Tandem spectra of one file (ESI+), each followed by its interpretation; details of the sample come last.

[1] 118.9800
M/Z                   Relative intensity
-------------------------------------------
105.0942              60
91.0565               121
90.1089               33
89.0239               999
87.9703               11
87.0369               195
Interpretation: Reads as inorganic or metal-containing ion. This scan alone may not settle the call. Confidence 0.78. Elutes at 11.8 min.

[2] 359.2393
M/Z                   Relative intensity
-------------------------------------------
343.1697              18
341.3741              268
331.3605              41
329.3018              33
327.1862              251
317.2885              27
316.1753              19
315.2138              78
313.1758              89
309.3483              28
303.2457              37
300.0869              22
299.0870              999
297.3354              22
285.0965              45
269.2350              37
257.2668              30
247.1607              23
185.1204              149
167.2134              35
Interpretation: Reads as siloxane background ion. This scan alone may not settle the call. Confidence 0.93. Elutes at 11.8 min.

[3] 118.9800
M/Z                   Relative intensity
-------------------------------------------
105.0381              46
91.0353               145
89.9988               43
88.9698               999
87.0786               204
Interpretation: Reads as inorganic or metal-containing ion. This scan alone may not settle the call. Confidence 0.78. Elutes at 11.8 min.

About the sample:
Organism or sample type: Homo sapiens
MS platform: LTQ Orbitrap Velos (Thermo Scientific)
Material: maternal plasma
Study: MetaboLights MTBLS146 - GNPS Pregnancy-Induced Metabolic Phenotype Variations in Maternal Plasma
Tags: Homo sapiens
